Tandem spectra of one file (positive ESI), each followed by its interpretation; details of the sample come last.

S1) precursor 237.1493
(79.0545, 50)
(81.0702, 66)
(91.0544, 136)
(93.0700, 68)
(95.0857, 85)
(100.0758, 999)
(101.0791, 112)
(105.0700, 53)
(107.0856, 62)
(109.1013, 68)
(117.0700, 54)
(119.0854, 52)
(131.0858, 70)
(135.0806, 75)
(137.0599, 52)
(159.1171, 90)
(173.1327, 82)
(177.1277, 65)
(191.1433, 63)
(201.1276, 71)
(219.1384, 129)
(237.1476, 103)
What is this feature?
C14H21O3+; most likely C14H20O3 as [M+H]+. No structure assigned. Much of the strong signal is not assigned to this ion. tR 157 s.

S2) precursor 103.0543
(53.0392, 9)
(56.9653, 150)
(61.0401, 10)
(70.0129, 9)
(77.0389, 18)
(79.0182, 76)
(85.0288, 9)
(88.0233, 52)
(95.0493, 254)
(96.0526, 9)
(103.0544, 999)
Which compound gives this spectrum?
Best ion formula, uncertain: C8H7+. Possibly formed in the source. tR 158 s.

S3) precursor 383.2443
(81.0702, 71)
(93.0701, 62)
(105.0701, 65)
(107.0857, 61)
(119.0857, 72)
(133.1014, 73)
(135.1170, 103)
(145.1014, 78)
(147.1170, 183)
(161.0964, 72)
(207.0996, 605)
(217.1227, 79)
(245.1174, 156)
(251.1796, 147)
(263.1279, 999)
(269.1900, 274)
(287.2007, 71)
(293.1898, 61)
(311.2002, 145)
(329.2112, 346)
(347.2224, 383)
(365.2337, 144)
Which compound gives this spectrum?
Best ion formula, uncertain: C21H35O6+. This scan alone may not settle the call. tR 158 s.

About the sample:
Sample origin: Homo sapiens
Mass spectrometer: Q Exactive
Clinical group: healthy
Material: urine
Method: C18 positive ESI, Q Exactive
Extract: methanol
Data set: Amerindians UrbanizationGradient
